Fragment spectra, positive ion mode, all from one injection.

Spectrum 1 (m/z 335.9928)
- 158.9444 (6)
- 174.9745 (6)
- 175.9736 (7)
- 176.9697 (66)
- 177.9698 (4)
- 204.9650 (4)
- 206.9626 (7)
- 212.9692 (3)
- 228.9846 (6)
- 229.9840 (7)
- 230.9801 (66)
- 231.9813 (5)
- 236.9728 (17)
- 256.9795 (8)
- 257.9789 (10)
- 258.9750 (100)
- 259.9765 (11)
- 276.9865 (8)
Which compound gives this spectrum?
Reads as inorganic or metal-containing ion. Estimated probability 0.65. Retention time: 1.9 min.

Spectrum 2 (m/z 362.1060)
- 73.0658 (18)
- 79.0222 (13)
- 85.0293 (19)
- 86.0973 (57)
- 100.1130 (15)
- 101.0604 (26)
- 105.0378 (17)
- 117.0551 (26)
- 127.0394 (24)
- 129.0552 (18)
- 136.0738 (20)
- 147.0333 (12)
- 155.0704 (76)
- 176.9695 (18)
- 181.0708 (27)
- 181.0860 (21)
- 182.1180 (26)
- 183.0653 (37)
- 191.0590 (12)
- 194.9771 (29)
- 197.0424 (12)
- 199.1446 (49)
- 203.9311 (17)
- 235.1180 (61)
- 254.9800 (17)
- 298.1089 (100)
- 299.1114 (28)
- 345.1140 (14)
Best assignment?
Tentative composition C12H21NNaO10+. Another ion of the same compound would help confirm this. Estimated probability 0.54. Retention time: 2.0 min.
Peaks:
m/z 235.1180 C10H19O6+ (C2H2NNaO4 lost)
m/z 197.0424 C7H10NaO5+ (C5H11NO5 lost)
m/z 194.9771 C4H3O9+ (C8H18NNaO lost)
m/z 191.0590 C10H9NO3+•
m/z 183.0653 C9H11O4+ (C3H10NNaO6 lost)
m/z 182.1180 C10H16NO2+ (C2H5NaO8 lost)
m/z 181.0860 C10H13O3+ (C2H8NNaO7 lost)
m/z 181.0708 C6H13O6+ (C6H8NNaO4 lost)
m/z 155.0704 C8H11O3+
m/z 136.0738 C6H11NNaO+
m/z 129.0552 C6H9O3+
m/z 127.0394 C6H7O3+
m/z 117.0551 C5H9O3+
m/z 101.0604 C5H9O2+
m/z 100.1130 C6H14N+
m/z 86.0973 C5H12N+
m/z 85.0293 C4H5O2+
m/z 73.0658 C4H9O+

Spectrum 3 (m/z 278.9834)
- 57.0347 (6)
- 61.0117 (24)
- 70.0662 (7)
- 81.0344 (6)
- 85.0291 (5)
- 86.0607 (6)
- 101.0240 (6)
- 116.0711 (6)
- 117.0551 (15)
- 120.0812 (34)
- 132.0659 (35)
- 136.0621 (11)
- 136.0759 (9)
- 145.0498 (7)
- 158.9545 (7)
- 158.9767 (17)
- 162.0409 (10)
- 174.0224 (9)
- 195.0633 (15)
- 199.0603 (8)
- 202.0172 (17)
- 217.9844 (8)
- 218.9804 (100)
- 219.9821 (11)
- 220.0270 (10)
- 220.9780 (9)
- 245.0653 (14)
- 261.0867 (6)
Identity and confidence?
Small ions: 81.0344 C5H5O+. No confident formula. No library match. Retention time: 1.8 min.

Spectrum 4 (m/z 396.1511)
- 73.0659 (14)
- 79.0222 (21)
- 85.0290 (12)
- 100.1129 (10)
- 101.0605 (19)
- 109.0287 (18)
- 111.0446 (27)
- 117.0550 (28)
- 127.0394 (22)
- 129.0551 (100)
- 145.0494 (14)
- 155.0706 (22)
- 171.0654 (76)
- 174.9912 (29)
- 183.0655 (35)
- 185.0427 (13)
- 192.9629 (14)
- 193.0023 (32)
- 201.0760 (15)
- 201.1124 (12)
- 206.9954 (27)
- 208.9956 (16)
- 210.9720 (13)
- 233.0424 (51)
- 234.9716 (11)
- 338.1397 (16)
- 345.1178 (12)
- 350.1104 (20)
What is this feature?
Mass differences fit C2H6O to 350.1104. Small ions: 129.0551 C6H9O3+, 127.0394 C6H7O3+, 117.0550 C5H9O3+, 111.0446 C6H7O2+, 109.0287 C6H5O2+, 101.0605 C5H9O2+, 100.1129 C6H14N+, 85.0290 C4H5O2+. No confident formula. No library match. Retention time: 2.2 min.

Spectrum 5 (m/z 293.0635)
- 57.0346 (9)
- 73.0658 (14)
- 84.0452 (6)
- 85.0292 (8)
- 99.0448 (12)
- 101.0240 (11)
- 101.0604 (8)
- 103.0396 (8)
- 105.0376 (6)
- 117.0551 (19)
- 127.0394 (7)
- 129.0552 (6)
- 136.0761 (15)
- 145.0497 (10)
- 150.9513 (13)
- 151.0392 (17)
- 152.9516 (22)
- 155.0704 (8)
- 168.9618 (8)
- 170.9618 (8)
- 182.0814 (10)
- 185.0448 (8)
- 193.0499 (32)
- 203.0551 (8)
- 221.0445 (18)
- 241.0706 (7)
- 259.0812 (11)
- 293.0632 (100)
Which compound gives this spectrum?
Small ions: 129.0552 C6H9O3+, 127.0394 C6H7O3+, 117.0551 C5H9O3+, 103.0396 C4H7O3+, 101.0604 C5H9O2+, 101.0240 C4H5O3+, 99.0448 C5H7O2+, 85.0292 C4H5O2+, 84.0452 C4H6NO+, 73.0658 C4H9O+. Often a marker: 84.0452 (glutamate or glutamine fragment); isomers are possible. No confident formula. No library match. Retention time: 2.1 min.

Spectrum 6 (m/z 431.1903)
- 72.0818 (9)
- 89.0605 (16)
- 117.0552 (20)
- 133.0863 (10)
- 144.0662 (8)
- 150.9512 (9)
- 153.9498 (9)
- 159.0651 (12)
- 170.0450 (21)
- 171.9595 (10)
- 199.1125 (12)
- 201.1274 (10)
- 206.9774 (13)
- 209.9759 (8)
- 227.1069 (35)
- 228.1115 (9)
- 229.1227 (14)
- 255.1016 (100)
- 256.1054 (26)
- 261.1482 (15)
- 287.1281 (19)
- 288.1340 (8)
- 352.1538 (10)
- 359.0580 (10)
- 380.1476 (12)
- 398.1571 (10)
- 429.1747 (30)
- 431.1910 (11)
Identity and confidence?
Small ions: 144.0662 C6H10NO3+, 133.0863 C6H13O3+, 117.0552 C5H9O3+, 89.0605 C4H9O2+, 72.0818 C4H10N+. Often a marker: 89.0605 (polyethylene glycol unit); isomers are possible. No confident formula. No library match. Retention time: 2.2 min.

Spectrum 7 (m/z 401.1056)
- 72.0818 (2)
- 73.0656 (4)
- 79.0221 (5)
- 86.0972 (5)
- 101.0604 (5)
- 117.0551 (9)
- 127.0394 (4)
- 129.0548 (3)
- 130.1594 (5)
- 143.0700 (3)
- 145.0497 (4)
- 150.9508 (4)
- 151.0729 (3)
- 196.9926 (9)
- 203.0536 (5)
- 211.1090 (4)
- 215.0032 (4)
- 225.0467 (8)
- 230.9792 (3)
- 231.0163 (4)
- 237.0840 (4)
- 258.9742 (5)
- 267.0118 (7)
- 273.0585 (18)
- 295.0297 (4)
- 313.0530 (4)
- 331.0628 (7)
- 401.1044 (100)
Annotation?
Small ions: 130.1594 C8H20N+, 127.0394 C6H7O3+, 117.0551 C5H9O3+, 101.0604 C5H9O2+, 86.0972 C5H12N+, 73.0656 C4H9O+. Often a marker: 86.0972 (leucine or isoleucine immonium); isomers are possible. No confident formula. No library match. Retention time: 2.1 min.

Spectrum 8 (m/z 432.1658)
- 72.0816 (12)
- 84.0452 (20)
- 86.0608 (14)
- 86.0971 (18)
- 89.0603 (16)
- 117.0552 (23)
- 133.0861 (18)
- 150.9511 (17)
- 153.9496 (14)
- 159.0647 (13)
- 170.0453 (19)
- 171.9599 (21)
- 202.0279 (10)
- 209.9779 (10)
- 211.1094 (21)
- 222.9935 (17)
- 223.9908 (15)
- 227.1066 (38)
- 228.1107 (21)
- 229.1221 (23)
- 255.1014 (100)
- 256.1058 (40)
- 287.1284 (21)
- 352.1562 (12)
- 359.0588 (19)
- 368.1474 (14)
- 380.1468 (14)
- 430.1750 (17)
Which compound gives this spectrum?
Small ions: 117.0552 C5H9O3+, 89.0603 C4H9O2+, 86.0971 C5H12N+, 86.0608 C4H8NO+, 84.0452 C4H6NO+, 72.0816 C4H10N+. Often a marker: 89.0603 (polyethylene glycol unit), 86.0971 (leucine or isoleucine immonium), 84.0452 (glutamate or glutamine fragment); isomers are possible. No confident formula. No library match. Retention time: 2.1 min.

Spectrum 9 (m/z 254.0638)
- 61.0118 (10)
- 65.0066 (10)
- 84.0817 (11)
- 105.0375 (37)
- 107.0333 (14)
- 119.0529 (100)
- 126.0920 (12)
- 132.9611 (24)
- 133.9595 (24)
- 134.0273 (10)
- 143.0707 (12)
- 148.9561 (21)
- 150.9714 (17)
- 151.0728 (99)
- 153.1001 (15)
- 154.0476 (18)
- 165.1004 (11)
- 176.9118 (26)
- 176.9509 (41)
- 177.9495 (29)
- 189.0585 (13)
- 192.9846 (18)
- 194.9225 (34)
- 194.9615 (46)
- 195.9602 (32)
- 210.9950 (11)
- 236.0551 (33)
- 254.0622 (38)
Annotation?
Mass differences fit H2O to 236.0551. Small ions: 143.0707 C7H11O3+, 126.0920 C7H12NO+, 84.0817 C5H10N+. No confident formula. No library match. Retention time: 1.7 min.

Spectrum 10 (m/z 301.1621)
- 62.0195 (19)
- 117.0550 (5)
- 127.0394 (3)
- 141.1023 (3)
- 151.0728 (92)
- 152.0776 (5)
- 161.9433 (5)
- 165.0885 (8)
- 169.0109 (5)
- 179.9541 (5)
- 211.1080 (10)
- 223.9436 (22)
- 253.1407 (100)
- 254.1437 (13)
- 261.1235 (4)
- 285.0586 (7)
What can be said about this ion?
No confident formula. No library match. Retention time: 2.2 min.

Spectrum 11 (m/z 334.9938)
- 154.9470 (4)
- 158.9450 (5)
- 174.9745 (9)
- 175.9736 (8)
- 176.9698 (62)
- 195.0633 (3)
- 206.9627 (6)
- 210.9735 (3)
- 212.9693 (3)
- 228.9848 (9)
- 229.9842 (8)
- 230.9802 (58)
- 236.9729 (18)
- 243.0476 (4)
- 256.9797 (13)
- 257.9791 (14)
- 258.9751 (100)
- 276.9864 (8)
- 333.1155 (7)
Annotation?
Reads as inorganic or metal-containing ion. Estimated probability 0.65. Retention time: 1.9 min.

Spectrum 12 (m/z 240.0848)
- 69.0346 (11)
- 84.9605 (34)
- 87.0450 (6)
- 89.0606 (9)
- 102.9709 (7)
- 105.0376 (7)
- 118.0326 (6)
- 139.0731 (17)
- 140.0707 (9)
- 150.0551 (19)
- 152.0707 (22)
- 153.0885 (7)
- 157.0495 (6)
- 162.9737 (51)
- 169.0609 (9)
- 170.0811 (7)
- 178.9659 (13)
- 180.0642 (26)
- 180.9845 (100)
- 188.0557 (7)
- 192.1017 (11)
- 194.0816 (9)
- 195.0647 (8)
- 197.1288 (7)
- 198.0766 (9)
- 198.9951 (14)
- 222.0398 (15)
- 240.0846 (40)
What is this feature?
Mass differences fit C2H4O2 to 180.0642. Small ions: 169.0609 C7H9N2O3+, 89.0606 C4H9O2+, 87.0450 C4H7O2+. No confident formula. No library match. Retention time: 2.0 min.

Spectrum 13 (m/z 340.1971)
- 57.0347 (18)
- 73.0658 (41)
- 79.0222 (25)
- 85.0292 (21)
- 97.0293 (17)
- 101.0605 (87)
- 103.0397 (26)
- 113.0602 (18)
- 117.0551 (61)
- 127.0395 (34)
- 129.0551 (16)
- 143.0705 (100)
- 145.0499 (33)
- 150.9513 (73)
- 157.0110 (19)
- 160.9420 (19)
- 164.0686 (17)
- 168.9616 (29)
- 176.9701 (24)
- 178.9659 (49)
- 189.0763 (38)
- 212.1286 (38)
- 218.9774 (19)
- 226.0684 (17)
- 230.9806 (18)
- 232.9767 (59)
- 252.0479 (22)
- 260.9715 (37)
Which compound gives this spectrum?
Small ions: 129.0551 C6H9O3+, 127.0395 C6H7O3+, 117.0551 C5H9O3+, 113.0602 C6H9O2+, 103.0397 C4H7O3+, 101.0605 C5H9O2+, 97.0293 C5H5O2+, 85.0292 C4H5O2+, 73.0658 C4H9O+. No confident formula. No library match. Retention time: 2.1 min.

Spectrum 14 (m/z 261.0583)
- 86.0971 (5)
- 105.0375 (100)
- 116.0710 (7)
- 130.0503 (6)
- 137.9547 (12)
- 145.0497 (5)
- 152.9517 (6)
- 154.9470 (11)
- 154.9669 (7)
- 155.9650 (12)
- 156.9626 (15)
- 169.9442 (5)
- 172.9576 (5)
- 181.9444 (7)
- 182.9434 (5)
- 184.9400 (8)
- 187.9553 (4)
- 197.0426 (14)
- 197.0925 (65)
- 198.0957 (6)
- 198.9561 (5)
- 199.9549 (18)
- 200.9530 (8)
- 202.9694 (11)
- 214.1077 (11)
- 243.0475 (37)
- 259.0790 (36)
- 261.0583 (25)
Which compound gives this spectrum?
Tentative composition C8H14NaO8+. The call may need more than this one scan. Much of the strong signal is not assigned to this ion. Retention time: 1.7 min.

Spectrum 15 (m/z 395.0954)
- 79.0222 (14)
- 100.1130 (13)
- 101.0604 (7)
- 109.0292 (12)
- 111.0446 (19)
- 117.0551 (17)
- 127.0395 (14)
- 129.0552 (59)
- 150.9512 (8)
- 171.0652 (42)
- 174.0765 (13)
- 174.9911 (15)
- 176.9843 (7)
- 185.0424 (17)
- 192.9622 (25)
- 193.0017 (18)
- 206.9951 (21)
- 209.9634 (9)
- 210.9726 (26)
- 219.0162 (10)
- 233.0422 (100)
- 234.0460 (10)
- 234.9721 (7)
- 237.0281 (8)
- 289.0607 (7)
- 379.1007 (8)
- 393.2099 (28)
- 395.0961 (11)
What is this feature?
Tentative composition C16H20NaO10+. Another ion of the same compound would help confirm this. Estimated probability 0.68. Retention time: 2.1 min.
Peaks:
m/z 395.0961 precursor
m/z 233.0422 C10H10NaO5+ (C6H10O5 lost)
m/z 210.9726 C4H3O10+ (C12H17Na lost)
m/z 192.9622 C4HO9+
m/z 185.0424 C6H10NaO5+
m/z 171.0652 C8H11O4+
m/z 129.0552 C6H9O3+
m/z 127.0395 C6H7O3+
m/z 117.0551 C5H9O3+
m/z 111.0446 C6H7O2+
m/z 109.0292 C6H5O2+
m/z 101.0604 C5H9O2+

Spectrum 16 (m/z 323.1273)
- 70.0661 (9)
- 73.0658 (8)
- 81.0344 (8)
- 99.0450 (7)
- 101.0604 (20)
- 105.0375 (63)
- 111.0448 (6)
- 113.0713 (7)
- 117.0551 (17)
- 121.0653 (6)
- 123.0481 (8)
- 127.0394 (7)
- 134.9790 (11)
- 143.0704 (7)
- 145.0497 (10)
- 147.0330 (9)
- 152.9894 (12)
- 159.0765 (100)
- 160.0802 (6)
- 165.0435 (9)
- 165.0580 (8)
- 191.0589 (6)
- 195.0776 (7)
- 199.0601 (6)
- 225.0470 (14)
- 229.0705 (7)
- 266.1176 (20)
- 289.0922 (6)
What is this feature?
Small ions: 159.0765 C6H11N2O3+, 127.0394 C6H7O3+, 121.0653 C8H9O+, 117.0551 C5H9O3+, 113.0713 C5H9N2O+, 111.0448 C6H7O2+, 101.0604 C5H9O2+, 99.0450 C5H7O2+, 81.0344 C5H5O+, 73.0658 C4H9O+, 70.0661 C4H8N+. Candidate ion formulas, none certain: C12H23N2O6S+ (score 0.12, explains 77%). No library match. Retention time: 2.0 min.

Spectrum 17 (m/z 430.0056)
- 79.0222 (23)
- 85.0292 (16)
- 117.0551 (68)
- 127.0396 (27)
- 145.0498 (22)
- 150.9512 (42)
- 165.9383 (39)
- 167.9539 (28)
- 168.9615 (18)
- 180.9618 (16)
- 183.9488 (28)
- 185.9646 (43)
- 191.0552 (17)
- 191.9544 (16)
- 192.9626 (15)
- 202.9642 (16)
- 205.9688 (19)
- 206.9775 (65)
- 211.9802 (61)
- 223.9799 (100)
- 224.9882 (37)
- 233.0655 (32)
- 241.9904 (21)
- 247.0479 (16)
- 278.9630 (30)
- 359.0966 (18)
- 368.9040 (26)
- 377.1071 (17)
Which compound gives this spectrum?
Small ions: 127.0396 C6H7O3+, 117.0551 C5H9O3+, 85.0292 C4H5O2+. No confident formula. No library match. Retention time: 1.7 min.

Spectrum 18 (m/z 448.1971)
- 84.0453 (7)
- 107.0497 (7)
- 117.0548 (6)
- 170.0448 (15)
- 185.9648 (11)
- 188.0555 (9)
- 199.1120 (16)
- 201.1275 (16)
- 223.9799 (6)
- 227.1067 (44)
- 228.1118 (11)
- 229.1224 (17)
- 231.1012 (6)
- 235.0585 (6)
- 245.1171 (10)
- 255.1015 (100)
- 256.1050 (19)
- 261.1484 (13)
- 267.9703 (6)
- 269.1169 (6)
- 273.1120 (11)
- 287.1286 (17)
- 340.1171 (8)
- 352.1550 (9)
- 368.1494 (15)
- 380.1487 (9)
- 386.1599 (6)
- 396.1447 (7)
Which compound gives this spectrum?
Candidate ion formulas, none certain: C23H30NO8+ (score 0.70, explains 86%). Assuming C23H30NO8+: main product ions: 396.1447 C22H22NO6+, 386.1599 C21H24NO6+, 368.1494 C21H22NO5+, 352.1550 C21H22NO4+, 287.1286 C17H19O4+, 273.1120 C16H17O4+, 261.1484 C16H21O3+, 255.1015 C16H15O3+, 245.1171 C15H17O3+, 229.1224 C15H17O2+, 227.1067 C15H15O2+, 201.1275 C14H17O+, 199.1120 C14H15O+, 188.0555 C7H10NO5+, 170.0448 C7H8NO4+, 117.0548 C5H9O3+, 107.0497 C7H7O+. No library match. Retention time: 2.1 min.

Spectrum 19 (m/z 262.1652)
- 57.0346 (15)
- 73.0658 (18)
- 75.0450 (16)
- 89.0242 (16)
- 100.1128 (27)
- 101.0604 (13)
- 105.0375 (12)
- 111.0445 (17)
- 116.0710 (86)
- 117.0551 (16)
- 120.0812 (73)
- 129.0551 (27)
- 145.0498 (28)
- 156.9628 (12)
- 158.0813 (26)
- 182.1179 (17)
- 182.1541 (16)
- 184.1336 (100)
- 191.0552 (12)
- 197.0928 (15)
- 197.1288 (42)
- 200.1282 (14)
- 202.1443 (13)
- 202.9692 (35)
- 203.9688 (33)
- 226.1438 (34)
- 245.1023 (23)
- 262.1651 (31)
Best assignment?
Tentative composition C12H24NO5+. Estimated probability 0.81. Retention time: 2.0 min.
Peaks:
m/z 262.1651 precursor
m/z 226.1438 C12H20NO3+ (2 H2O lost)
m/z 202.1443 C10H20NO3+ (C2H4O2 lost)
m/z 200.1282 C10H18NO3+ (C2H6O2 lost)
m/z 184.1336 C10H18NO2+ (C2H6O3 lost)
m/z 182.1541 C11H20NO+ (CH4O4 lost)
m/z 182.1179 C10H16NO2+ (C2H8O3 lost)
m/z 158.0813 C7H12NO3+ (C5H12O2 lost)
m/z 145.0498 C6H9O4+ (C6H15NO lost)
m/z 129.0551 C6H9O3+ (C6H15NO2 lost)
m/z 120.0812 C8H10N+ (C4H14O5 lost)
m/z 117.0551 C5H9O3+ (C7H15NO2 lost)
m/z 116.0710 C5H10NO2+ (C7H14O3 lost)
m/z 111.0445 C6H7O2+ (C6H17NO3 lost)
m/z 101.0604 C5H9O2+ (C7H15NO3 lost)
m/z 100.1128 C6H14N+ (C6H10O5 lost)
m/z 89.0242 C3H5O3+ (C9H19NO2 lost)
m/z 75.0450 C3H7O2+ (C9H17NO3 lost)
m/z 73.0658 C4H9O+ (C8H15NO4 lost)
m/z 57.0346 C3H5O+

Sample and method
Organism: Fusarium fujikuroi
Instrument: Q Exactive
Sample: material: culture extract; treatment: conditioned medium of R. solanacearum ΔrmyA mutant (no ralsolamycin); medium: low-nitrogen ICI medium (6 mM NH4NO3)
Study: Fusarium
